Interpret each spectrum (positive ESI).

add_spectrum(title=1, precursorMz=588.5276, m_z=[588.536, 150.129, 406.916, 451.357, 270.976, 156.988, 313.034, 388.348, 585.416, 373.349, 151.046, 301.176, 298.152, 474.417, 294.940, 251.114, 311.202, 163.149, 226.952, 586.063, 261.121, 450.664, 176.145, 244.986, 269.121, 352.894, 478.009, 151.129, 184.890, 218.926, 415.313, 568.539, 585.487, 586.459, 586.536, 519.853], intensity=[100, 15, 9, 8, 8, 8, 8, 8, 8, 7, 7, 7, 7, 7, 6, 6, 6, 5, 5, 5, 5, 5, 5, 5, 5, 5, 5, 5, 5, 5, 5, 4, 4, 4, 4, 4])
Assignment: Tentative composition C36H71NNaO3+. This ion alone may not settle the call. RT = 831 s

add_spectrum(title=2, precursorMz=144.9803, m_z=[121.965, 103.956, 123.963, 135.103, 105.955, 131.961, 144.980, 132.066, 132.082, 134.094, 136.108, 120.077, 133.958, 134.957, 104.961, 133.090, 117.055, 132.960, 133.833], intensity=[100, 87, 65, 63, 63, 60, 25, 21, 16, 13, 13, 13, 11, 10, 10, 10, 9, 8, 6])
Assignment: Likely inorganic or metal-containing ion. RT = 830 s

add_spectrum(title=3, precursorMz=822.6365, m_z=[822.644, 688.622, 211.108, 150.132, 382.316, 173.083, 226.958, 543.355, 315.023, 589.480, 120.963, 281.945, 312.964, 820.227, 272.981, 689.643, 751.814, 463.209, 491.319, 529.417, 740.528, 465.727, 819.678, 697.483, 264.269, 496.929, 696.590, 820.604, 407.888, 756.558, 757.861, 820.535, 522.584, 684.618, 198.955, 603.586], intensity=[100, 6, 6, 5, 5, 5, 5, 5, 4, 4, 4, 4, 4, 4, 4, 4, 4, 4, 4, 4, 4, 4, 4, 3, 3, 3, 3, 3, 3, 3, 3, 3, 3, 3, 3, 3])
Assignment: Tentative composition C46H89NNaO9+. This ion alone may not settle the call. RT = 844 s

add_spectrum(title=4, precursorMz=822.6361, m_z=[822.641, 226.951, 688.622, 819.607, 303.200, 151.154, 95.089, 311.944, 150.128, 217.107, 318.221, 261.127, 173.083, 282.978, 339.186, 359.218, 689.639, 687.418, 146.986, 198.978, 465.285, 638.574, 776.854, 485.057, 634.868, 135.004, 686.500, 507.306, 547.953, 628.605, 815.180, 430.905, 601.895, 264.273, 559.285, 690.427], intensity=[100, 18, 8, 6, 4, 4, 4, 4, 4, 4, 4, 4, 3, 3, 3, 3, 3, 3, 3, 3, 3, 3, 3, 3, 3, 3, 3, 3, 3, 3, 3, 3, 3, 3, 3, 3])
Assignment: Tentative composition C46H89NNaO9+. This ion alone may not settle the call. RT = 842 s

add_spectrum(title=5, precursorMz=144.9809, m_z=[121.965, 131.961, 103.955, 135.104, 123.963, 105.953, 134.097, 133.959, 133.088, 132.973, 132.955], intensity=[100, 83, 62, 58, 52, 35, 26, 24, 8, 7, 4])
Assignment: Likely inorganic or metal-containing ion. RT = 852 s

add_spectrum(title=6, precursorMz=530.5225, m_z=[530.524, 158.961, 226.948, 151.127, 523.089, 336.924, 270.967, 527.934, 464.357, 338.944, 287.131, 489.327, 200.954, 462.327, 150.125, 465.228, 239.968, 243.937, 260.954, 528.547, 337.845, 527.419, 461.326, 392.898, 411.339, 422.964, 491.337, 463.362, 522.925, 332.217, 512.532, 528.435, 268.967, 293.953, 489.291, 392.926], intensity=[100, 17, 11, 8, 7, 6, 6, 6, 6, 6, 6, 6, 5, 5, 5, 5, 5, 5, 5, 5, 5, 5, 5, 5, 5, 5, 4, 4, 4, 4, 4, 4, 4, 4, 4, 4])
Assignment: Tentative composition C34H69NNaO+. This ion alone may not settle the call. RT = 838 s

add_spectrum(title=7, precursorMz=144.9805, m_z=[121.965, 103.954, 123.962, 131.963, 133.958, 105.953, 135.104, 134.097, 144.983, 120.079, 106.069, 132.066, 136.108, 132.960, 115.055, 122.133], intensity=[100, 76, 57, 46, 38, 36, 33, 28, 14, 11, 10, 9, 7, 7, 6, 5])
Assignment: Likely inorganic or metal-containing ion. RT = 834 s

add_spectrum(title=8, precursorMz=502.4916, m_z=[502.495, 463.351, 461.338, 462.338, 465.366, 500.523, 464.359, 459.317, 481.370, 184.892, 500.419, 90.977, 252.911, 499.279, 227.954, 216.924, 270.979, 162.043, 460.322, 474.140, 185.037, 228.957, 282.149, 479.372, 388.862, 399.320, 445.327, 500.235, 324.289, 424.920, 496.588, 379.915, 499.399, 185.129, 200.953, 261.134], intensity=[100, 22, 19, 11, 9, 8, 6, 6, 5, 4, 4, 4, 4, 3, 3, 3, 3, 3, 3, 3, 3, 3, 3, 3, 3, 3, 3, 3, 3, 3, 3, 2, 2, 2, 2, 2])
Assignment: Tentative composition C32H65NNaO+. This ion alone may not settle the call. RT = 825 s

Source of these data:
Sample origin: Fusobacterium periodonticum
MS platform: maXis
Material: biofilm extract
Data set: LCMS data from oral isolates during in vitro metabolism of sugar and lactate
